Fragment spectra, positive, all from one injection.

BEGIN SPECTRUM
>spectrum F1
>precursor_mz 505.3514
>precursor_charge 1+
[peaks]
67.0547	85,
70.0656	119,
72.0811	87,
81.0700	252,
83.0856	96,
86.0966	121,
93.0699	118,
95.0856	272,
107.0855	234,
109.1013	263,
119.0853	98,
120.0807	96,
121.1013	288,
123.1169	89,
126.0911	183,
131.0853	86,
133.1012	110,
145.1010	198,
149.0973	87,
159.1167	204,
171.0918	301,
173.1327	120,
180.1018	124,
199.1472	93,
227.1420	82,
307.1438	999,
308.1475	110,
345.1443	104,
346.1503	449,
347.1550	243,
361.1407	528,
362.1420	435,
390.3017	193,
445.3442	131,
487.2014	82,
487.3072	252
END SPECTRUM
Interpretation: Fragments with one fitting formula: 173.1327 C13H17+, 171.0918 C11H11N2+, 159.1167 C12H15+, 145.1010 C11H13+, 133.1012 C10H13+, 131.0853 C10H11+, 123.1169 C9H15+, 121.1013 C9H13+, 120.0807 C8H10N+, 119.0853 C9H11+, 109.1013 C8H13+, 107.0855 C8H11+, 95.0856 C7H11+, 93.0699 C7H9+, 86.0966 C5H12N+, 83.0856 C6H11+, 81.0700 C6H9+, 72.0811 C4H10N+, 70.0656 C4H8N+, 67.0547 C5H7+. Retention 4.0 min.

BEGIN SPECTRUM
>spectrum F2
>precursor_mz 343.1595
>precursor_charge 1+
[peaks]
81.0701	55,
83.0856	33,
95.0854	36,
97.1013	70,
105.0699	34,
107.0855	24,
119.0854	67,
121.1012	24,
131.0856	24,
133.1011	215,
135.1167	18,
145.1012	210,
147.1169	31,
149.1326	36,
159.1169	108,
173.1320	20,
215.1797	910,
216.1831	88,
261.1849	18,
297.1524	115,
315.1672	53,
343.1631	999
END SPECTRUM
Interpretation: Fragments with one fitting formula: 133.1011 C10H13+, 119.0854 C9H11+, 97.1013 C7H13+, 81.0701 C6H9+. Retention 3.7 min.

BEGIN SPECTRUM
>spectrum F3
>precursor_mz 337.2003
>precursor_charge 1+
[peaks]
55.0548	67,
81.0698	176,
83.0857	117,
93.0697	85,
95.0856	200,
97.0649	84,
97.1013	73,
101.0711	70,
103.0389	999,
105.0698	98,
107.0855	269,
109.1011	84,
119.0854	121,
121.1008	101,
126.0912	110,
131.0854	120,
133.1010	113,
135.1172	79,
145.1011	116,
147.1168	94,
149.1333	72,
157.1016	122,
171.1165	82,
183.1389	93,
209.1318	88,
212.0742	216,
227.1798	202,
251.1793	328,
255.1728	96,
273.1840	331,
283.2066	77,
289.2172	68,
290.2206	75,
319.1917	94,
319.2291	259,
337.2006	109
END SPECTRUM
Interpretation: Ion formula probably C19H29O5+. Estimated probability 0.88. Retention 4.1 min.
Peaks:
- 337.2006 C19H29O5+ (precursor)
- 319.1917 C19H27O4+ loss of H2O
- 273.1840 C18H25O2+ loss of CH2O2 + H2O
- 227.1798 C17H23+ loss of C2H6O5
- 209.1318 C16H17+ loss of C3H12O5
- 183.1389 C11H19O2+ loss of C8H10O3
- 171.1165 C13H15+ loss of C6H14O5
- 157.1016 C12H13+ loss of C7H16O5
- 149.1333 C11H17+ loss of C8H12O5
- 147.1168 C11H15+ loss of C8H14O5
- 145.1011 C11H13+ loss of C8H16O5
- 135.1172 C10H15+
- 133.1010 C10H13+
- 131.0854 C10H11+
- 121.1008 C9H13+
- 119.0854 C9H11+
- 109.1011 C8H13+
- 107.0855 C8H11+
- 105.0698 C8H9+
- 103.0389 C4H7O3+
- 97.1013 C7H13+
- 97.0649 C6H9O+
- 95.0856 C7H11+
- 93.0697 C7H9+
- 83.0857 C6H11+
- 81.0698 C6H9+
- 55.0548 C4H7+

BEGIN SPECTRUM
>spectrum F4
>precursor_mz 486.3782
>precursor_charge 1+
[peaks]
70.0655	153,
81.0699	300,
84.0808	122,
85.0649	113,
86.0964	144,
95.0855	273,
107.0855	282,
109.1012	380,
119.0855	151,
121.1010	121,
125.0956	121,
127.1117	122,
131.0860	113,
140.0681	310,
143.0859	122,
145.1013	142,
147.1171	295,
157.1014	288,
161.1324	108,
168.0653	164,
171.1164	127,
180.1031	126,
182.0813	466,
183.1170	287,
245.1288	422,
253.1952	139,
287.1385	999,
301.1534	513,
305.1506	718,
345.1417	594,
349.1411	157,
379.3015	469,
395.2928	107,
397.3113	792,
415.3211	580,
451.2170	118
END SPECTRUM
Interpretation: Ion formula probably C27H52NO6+. Estimated probability 0.79. Retention 3.7 min.
Peaks:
- 415.3211 C27H43O3+ loss of H9NO3
- 397.3113 C27H41O2+ loss of H11NO4
- 253.1952 C19H25+
- 183.1170 C14H15+
- 182.0813 C9H12NO3+
- 171.1164 C13H15+
- 168.0653 C8H10NO3+
- 161.1324 C12H17+
- 157.1014 C12H13+
- 147.1171 C11H15+
- 145.1013 C11H13+
- 143.0859 C11H11+
- 131.0860 C10H11+
- 127.1117 C8H15O+
- 125.0956 C8H13O+
- 121.1010 C9H13+
- 119.0855 C9H11+
- 109.1012 C8H13+
- 107.0855 C8H11+
- 95.0855 C7H11+
- 85.0649 C5H9O+
- 81.0699 C6H9+

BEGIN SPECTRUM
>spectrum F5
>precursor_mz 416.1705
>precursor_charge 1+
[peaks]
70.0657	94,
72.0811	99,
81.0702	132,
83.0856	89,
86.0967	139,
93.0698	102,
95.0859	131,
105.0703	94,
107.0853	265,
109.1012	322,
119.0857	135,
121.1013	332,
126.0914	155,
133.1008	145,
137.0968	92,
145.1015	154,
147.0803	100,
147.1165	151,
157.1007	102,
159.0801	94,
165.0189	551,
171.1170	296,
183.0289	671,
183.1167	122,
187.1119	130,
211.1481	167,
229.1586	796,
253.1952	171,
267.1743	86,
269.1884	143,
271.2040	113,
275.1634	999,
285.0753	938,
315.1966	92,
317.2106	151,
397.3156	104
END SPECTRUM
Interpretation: Ranked ion formulas (unconfirmed): C22H26NO7+ (93% of fragment height). If C22H26NO7+: main product ions: 285.0753 C16H13O5+, 275.1634 C17H23O3+, 267.1743 C19H23O+, 253.1952 C19H25+, 229.1586 C16H21O+, 211.1481 C16H19+, 187.1119 C13H15O+, 183.1167 C14H15+, 183.0289 C8H7O5+, 171.1170 C13H15+, 165.0189 C8H5O4+, 159.0801 C11H11O+, 157.1007 C12H13+, 147.1165 C11H15+, 147.0803 C10H11O+, 145.1015 C11H13+, 137.0968 C9H13O+, 133.1008 C10H13+, 126.0914 C7H12NO+, 121.1013 C9H13+, 119.0857 C9H11+, 109.1012 C8H13+, 107.0853 C8H11+, 105.0703 C8H9+, 95.0859 C7H11+, 93.0698 C7H9+, 86.0967 C5H12N+, 83.0856 C6H11+, 81.0702 C6H9+, 72.0811 C4H10N+, 70.0657 C4H8N+. Retention 3.6 min.

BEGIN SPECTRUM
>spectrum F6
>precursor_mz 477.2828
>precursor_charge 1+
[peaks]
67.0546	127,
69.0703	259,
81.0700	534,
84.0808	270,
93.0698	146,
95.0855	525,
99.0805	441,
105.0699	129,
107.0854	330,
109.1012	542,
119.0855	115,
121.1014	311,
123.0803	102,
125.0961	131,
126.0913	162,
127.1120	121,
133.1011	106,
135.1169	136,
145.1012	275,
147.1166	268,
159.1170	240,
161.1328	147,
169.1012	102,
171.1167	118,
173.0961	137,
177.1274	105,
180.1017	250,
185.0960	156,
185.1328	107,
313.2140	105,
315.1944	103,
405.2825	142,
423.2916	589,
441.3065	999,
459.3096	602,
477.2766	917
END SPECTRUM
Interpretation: Neutral losses: HCl to 441.3065. Fragments with one fitting formula: 171.1167 C13H15+, 169.1012 C13H13+, 161.1328 C12H17+, 159.1170 C12H15+, 147.1166 C11H15+, 145.1012 C11H13+, 135.1169 C10H15+, 133.1011 C10H13+, 127.1120 C8H15O+, 121.1014 C9H13+, 119.0855 C9H11+, 109.1012 C8H13+, 107.0854 C8H11+, 105.0699 C8H9+, 99.0805 C6H11O+, 95.0855 C7H11+, 93.0698 C7H9+, 84.0808 C5H10N+, 81.0700 C6H9+, 69.0703 C5H9+, 67.0546 C5H7+. Retention 3.9 min.

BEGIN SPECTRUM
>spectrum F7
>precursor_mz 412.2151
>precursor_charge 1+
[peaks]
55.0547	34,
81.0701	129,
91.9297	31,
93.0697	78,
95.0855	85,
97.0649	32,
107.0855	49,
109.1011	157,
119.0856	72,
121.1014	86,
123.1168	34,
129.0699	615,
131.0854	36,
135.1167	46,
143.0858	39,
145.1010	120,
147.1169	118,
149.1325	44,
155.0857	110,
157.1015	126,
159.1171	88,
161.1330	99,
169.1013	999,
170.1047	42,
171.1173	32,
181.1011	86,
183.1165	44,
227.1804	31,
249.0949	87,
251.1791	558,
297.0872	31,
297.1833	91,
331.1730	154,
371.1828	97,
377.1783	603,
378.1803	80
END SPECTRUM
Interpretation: Ion C21H34NO5S+, likely [M+NH4]+ of C21H30O5S; structure open. Estimated probability 0.77. Retention 4.5 min.
Peaks:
- 377.1783 C21H29O4S+ loss of H2O + NH3
- 331.1730 C20H27O2S+ loss of CH7NO3
- 251.1791 C19H23+ loss of C2H11NO5S
- 249.0949 C14H17O2S+ loss of C7H17NO3
- 183.1165 C14H15+
- 181.1011 C14H13+
- 169.1013 C13H13+
- 161.1330 C12H17+
- 159.1171 C12H15+
- 157.1015 C12H13+
- 155.0857 C12H11+
- 149.1325 C11H17+
- 147.1169 C11H15+
- 145.1010 C11H13+
- 135.1167 C10H15+
- 129.0699 C10H9+
- 121.1014 C9H13+
- 119.0856 C9H11+
- 109.1011 C8H13+
- 107.0855 C8H11+
- 95.0855 C7H11+
- 93.0697 C7H9+
- 81.0701 C6H9+

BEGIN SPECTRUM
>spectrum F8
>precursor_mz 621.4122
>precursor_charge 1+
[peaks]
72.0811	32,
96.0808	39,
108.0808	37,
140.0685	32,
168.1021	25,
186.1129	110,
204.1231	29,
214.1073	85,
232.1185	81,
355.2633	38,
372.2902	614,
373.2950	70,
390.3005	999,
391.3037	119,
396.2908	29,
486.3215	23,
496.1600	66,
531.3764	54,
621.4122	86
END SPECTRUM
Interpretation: Ranked ion formulas (unconfirmed): C34H57N2O8+ (92% of fragment height). Retention 4.5 min.

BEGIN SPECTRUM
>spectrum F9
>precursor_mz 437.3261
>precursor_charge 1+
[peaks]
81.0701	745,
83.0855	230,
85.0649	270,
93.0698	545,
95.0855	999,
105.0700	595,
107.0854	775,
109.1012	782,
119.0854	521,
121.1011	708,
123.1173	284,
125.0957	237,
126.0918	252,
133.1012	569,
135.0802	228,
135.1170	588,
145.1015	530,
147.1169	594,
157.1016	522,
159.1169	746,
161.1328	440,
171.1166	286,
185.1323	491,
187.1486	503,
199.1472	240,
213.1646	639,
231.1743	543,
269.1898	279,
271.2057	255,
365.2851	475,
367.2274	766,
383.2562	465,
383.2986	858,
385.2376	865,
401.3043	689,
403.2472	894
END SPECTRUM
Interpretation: Ion formula probably C26H45O5+. Estimated probability 0.84. Retention 4.1 min.
Possible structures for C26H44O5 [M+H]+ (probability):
- 0.06 CCC1C(O)C2C(CC(O)C3(C)C(C(C)CCC(=O)O)CCC23)C2(C)CCC(O)CC12
- 0.04 CCC1C(O)C2C3CCC(C(C)CCC(=O)O)C3(C)CC(O)C2C2(C)CCC(O)CC12
- 0.90 something else
Peaks:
- 401.3043 C26H41O3+ loss of 2 H2O
- 365.2851 C26H37O+ loss of H8O4
- 231.1743 C16H23O+
- 213.1646 C16H21+
- 199.1472 C15H19+
- 187.1486 C14H19+
- 185.1323 C14H17+
- 171.1166 C13H15+
- 161.1328 C12H17+
- 159.1169 C12H15+
- 157.1016 C12H13+
- 147.1169 C11H15+
- 145.1015 C11H13+
- 135.1170 C10H15+
- 135.0802 C9H11O+
- 133.1012 C10H13+
- 125.0957 C8H13O+
- 123.1173 C9H15+
- 121.1011 C9H13+
- 119.0854 C9H11+
- 109.1012 C8H13+
- 107.0854 C8H11+
- 105.0700 C8H9+
- 95.0855 C7H11+
- 93.0698 C7H9+
- 85.0649 C5H9O+
- 83.0855 C6H11+
- 81.0701 C6H9+

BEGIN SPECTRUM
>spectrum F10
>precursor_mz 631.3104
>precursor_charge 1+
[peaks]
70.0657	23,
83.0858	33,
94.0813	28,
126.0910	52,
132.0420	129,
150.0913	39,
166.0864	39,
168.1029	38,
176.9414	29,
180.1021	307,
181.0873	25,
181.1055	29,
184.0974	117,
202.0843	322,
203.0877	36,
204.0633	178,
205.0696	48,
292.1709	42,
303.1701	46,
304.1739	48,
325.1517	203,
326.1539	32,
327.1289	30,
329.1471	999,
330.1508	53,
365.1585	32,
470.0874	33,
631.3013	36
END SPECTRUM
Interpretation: Ion formula probably C33H44N4NaO7+. Estimated probability 0.51. Retention 4.2 min.
Possible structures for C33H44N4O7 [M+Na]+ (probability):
- 0.25 CCC1=C(C)C(Cc2[nH]c(Cc3[nH]c(CC4NC(=O)C(C)=C4CCO)c(C)c3CCC(=O)O)c(CCC(=O)O)c2C)NC1=O
- 0.75 something else
Peaks:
- 303.1701 C17H23N2O3+
- 292.1709 C20H22NO+
- 204.0633 C9H11NNaO3+
- 202.0843 C10H13NNaO2+
- 184.0974 C9H14NO3+
- 180.1021 C10H14NO2+
- 132.0420 C6H7NNaO+
- 126.0910 C7H12NO+

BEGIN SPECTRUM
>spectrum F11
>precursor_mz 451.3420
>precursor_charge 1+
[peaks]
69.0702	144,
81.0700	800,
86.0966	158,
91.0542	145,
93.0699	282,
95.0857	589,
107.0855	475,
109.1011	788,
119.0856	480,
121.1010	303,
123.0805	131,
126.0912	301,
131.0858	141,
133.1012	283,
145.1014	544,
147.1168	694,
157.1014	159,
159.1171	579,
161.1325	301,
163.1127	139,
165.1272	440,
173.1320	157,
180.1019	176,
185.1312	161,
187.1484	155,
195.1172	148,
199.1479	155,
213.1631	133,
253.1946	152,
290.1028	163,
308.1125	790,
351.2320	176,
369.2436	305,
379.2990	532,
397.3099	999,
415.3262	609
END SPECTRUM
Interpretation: Neutral losses: 3 H2O to 397.3099. Fragments with one fitting formula: 173.1320 C13H17+, 163.1127 C11H15O+, 161.1325 C12H17+, 159.1171 C12H15+, 157.1014 C12H13+, 147.1168 C11H15+, 145.1014 C11H13+, 133.1012 C10H13+, 131.0858 C10H11+, 123.0805 C8H11O+, 121.1010 C9H13+, 119.0856 C9H11+, 109.1011 C8H13+, 107.0855 C8H11+, 95.0857 C7H11+, 93.0699 C7H9+, 91.0542 C7H7+, 86.0966 C5H12N+, 81.0700 C6H9+, 69.0702 C5H9+. Retention 3.7 min.

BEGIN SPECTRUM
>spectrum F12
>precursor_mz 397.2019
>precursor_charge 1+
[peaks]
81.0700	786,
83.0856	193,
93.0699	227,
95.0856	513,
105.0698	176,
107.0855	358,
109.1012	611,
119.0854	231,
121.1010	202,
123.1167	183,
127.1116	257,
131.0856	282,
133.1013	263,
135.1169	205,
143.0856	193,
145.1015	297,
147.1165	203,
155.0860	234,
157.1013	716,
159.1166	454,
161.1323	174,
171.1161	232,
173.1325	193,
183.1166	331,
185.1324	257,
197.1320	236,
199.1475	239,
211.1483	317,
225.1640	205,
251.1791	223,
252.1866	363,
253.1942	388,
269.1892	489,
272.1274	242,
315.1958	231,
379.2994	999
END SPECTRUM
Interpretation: Ion formula probably C21H33O5S+. This scan alone may not settle the call. Estimated probability 0.68. Retention 4.0 min.
Peaks:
- 315.1958 C20H27O3+ loss of CH6O2S
- 269.1892 C19H25O+ loss of C2H8O4S
- 253.1942 C19H25+ loss of C2H8O5S
- 252.1866 C19H24+•
- 251.1791 C19H23+ loss of C2H10O5S
- 225.1640 C17H21+ loss of C4H12O5S
- 211.1483 C16H19+ loss of C5H14O5S
- 199.1475 C15H19+ loss of C6H14O5S
- 197.1320 C15H17+
- 185.1324 C14H17+
- 183.1166 C14H15+
- 173.1325 C13H17+
- 171.1161 C13H15+
- 161.1323 C12H17+
- 159.1166 C12H15+
- 157.1013 C12H13+
- 155.0860 C12H11+
- 147.1165 C11H15+
- 145.1015 C11H13+
- 143.0856 C11H11+
- 135.1169 C10H15+
- 133.1013 C10H13+
- 131.0856 C10H11+
- 127.1116 C8H15O+
- 123.1167 C9H15+
- 121.1010 C9H13+
- 119.0854 C9H11+
- 109.1012 C8H13+
- 107.0855 C8H11+
- 105.0698 C8H9+
- 95.0856 C7H11+
- 93.0699 C7H9+
- 83.0856 C6H11+
- 81.0700 C6H9+

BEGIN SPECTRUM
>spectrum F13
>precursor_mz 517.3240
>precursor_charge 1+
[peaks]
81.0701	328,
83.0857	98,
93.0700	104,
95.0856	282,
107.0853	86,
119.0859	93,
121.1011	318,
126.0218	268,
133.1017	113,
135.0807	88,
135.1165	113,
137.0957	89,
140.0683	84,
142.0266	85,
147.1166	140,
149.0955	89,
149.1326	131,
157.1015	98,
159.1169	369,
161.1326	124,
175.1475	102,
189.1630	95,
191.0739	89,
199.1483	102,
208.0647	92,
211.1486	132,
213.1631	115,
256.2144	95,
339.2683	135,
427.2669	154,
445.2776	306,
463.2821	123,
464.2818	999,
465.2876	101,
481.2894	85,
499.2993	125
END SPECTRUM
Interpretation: Fragments with one fitting formula: 161.1326 C12H17+, 159.1169 C12H15+, 157.1015 C12H13+, 149.1326 C11H17+, 147.1166 C11H15+, 135.1165 C10H15+, 135.0807 C9H11O+, 133.1017 C10H13+, 121.1011 C9H13+, 119.0859 C9H11+, 107.0853 C8H11+, 95.0856 C7H11+, 93.0700 C7H9+, 83.0857 C6H11+, 81.0701 C6H9+. Retention 4.2 min.

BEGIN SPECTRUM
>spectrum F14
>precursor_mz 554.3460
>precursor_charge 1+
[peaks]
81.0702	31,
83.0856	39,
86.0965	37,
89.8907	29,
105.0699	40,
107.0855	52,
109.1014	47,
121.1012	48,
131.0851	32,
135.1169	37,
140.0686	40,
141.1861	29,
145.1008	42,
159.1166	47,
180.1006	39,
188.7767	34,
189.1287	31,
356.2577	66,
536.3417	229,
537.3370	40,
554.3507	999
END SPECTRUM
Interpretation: Fragments with one fitting formula: 159.1166 C12H15+, 145.1008 C11H13+, 135.1169 C10H15+, 131.0851 C10H11+, 121.1012 C9H13+, 109.1014 C8H13+, 107.0855 C8H11+, 105.0699 C8H9+, 86.0965 C5H12N+, 83.0856 C6H11+, 81.0702 C6H9+. Retention 4.1 min.

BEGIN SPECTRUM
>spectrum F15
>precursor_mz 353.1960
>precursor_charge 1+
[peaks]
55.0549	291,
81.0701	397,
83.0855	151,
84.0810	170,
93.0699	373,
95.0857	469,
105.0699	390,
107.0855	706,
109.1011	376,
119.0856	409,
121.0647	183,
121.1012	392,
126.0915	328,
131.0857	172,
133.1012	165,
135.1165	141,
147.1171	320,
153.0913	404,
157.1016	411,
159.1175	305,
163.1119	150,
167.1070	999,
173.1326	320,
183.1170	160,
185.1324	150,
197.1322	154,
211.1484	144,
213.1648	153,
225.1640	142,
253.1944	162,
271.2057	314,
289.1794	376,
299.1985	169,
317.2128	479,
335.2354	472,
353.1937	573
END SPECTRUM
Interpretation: Neutral losses: CH2O2 + H2O to 289.1794, C6H12O6 to 173.1326. Fragments with one fitting formula: 173.1326 C13H17+, 163.1119 C11H15O+, 159.1175 C12H15+, 157.1016 C12H13+, 147.1171 C11H15+, 135.1165 C10H15+, 133.1012 C10H13+, 131.0857 C10H11+, 126.0915 C7H12NO+, 121.1012 C9H13+, 119.0856 C9H11+, 109.1011 C8H13+, 107.0855 C8H11+, 105.0699 C8H9+, 95.0857 C7H11+, 93.0699 C7H9+, 84.0810 C5H10N+, 83.0855 C6H11+, 81.0701 C6H9+, 55.0549 C4H7+. Retention 3.8 min.

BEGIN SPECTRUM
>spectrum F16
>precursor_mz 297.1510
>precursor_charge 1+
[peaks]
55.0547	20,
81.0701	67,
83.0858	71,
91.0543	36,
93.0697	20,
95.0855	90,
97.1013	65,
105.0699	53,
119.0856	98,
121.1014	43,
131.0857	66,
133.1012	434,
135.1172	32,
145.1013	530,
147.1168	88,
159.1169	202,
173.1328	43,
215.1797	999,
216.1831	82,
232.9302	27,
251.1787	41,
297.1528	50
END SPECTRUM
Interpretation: Ranked ion formulas (unconfirmed): C16H25O3S+ (90% of fragment height). If C16H25O3S+: peaks explained: 215.1797 C16H23+, 173.1328 C13H17+, 159.1169 C12H15+, 147.1168 C11H15+, 145.1013 C11H13+, 133.1012 C10H13+, 131.0857 C10H11+, 121.1014 C9H13+, 119.0856 C9H11+, 105.0699 C8H9+, 97.1013 C7H13+, 95.0855 C7H11+, 83.0858 C6H11+, 81.0701 C6H9+. Retention 3.7 min.

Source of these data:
Source: Rattus norvegicus
MS platform: maXis
Preparation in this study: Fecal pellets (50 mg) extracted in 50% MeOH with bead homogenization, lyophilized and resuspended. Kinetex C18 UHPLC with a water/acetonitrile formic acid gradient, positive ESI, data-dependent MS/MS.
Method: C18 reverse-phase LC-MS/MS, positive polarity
Material: feces
Dataset: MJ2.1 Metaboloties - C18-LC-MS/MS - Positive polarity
